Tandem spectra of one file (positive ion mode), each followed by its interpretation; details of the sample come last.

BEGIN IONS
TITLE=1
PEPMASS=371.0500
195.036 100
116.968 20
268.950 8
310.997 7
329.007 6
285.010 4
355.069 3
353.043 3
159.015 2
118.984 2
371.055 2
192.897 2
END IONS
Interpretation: Ranked ion formulas (unconfirmed): C18H12FN2O4S+ (score 0.54, explains 60%); C15H13F2N2O5S+ (score 0.45, explains 60%). If right, neutral C18H11FN2O4S, [M+H]+. tR 73.4 min.

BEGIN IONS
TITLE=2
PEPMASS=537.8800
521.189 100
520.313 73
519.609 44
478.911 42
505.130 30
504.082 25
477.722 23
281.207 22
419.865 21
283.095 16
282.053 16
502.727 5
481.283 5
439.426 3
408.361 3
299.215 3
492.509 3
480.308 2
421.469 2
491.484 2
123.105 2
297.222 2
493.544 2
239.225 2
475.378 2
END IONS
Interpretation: Likely inorganic or metal-containing ion. A better scan would help confirm this. (p = 0.78). tR 73.8 min.

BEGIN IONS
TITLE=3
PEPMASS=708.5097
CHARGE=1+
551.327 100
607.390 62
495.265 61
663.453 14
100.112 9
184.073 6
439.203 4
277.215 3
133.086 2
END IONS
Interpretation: Mass differences fit C2H7N to 663.453. Small ions: 100.112 C6H14N+. Ranked ion formulas (unconfirmed): C44H71NO4P+ (score 0.12, explains 89%). tR 75.0 min.

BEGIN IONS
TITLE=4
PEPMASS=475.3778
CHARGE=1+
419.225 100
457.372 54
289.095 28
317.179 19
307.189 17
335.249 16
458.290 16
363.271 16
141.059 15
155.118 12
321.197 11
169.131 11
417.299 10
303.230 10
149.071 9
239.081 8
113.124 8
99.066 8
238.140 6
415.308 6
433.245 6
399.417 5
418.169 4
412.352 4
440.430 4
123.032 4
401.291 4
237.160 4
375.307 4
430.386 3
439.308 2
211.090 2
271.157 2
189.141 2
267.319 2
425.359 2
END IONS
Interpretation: Tentative composition C30H51O4+. Some main peaks are unassigned, so the spectrum may be mixed. tR 76.7 min.

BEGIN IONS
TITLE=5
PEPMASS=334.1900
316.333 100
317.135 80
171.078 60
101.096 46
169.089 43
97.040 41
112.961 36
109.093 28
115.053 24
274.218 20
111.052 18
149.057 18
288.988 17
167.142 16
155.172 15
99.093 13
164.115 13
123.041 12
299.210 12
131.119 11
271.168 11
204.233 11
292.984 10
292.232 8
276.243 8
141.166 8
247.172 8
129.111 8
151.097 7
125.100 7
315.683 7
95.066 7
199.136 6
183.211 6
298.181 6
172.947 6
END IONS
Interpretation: Small ions: 131.119 C6H15N2O+, 101.096 C6H13O+, 97.040 C4H5N2O+. tR 78.2 min.

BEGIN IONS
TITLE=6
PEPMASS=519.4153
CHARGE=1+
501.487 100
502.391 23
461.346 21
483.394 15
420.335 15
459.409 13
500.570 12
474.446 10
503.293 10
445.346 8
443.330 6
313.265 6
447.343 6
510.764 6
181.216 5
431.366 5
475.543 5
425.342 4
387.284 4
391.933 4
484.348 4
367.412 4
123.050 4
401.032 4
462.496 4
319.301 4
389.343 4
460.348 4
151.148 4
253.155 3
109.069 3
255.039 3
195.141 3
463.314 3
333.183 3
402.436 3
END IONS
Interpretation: Mass differences fit NH3 to 502.391, 2 H2O to 483.394. tR 78.3 min.

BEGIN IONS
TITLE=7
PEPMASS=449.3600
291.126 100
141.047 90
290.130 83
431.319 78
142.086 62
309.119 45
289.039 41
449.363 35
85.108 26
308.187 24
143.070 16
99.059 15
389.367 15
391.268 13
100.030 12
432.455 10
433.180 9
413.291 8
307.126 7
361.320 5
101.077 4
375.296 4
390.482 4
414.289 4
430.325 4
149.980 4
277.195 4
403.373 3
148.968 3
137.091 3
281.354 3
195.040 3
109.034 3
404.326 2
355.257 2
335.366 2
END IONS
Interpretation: Small ions: 143.070 C7H11O3+, 142.086 C7H12NO2+. tR 78.4 min.

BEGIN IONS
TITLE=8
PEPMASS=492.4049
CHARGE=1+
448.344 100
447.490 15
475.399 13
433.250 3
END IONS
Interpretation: Ranked ion formulas (unconfirmed): C30H54NO4+ (score 0.52, explains 40%). If right, neutral C30H53NO4, [M+H]+. tR 79.5 min.

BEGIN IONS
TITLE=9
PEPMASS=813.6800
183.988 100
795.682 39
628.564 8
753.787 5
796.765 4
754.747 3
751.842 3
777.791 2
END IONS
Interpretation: Tentative composition C47H94N2O6P+. tR 80.3 min.

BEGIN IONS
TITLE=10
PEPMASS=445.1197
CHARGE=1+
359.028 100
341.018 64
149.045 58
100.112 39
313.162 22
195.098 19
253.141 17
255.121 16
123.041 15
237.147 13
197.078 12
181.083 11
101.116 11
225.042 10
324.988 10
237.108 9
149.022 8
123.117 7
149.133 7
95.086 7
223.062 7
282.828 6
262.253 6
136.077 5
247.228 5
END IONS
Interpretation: Small ions: 149.133 C11H17+, 123.117 C9H15+, 100.112 C6H14N+, 95.086 C7H11+. tR 80.7 min.

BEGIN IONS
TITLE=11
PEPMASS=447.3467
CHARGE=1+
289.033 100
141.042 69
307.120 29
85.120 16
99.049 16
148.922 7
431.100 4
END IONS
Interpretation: Tentative composition C28H47O4+. A better scan would help confirm this. Some main peaks are unassigned, so the spectrum may be mixed. tR 81.5 min.

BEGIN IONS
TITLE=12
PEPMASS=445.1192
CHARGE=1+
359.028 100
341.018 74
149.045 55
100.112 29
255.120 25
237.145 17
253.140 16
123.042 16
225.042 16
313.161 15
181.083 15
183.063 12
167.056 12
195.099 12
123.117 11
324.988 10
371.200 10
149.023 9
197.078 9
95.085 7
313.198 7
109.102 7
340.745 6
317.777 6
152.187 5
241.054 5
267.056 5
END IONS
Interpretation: Small ions: 123.117 C9H15+, 109.102 C8H13+, 100.112 C6H14N+, 95.085 C7H11+. tR 81.8 min.

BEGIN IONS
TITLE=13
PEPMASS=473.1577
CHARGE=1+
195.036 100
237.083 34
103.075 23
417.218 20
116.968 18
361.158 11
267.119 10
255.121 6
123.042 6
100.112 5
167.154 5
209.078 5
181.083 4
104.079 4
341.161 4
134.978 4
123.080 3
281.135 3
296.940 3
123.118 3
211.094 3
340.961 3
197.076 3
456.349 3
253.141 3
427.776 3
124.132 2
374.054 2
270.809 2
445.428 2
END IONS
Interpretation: Small ions: 167.154 C10H19N2+, 103.075 C5H11O2+, 100.112 C6H14N+. tR 82.6 min.

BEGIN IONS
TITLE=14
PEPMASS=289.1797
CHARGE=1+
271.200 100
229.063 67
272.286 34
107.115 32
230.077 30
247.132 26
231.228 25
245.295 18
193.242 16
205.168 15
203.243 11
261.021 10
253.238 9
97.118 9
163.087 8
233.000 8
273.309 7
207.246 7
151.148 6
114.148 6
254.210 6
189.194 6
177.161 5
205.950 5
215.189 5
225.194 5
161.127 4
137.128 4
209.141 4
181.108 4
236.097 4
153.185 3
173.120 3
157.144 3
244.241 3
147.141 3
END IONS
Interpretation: Mass differences fit C3H6 to 247.132. Small ions: 151.148 C11H19+. tR 83.8 min.

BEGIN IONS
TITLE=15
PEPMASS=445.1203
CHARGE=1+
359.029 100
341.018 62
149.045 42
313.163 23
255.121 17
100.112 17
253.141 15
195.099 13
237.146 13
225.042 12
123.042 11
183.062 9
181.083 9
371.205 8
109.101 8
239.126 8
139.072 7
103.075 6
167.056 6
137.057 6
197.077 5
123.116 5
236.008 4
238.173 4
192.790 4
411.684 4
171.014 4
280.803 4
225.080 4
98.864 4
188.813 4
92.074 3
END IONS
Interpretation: Small ions: 109.101 C8H13+, 103.075 C5H11O2+, 100.112 C6H14N+. tR 83.8 min.

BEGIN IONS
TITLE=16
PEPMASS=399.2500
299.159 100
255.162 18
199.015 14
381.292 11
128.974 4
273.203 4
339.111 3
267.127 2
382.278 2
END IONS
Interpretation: Composition C18H40O7P+; not identified further. A better scan would help confirm this. tR 83.9 min.

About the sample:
Sample origin: Mus musculus
MS platform: LTQ Orbitrap Velos
Material: lung
Method: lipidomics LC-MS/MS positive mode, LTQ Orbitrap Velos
Time: 1 days
Study: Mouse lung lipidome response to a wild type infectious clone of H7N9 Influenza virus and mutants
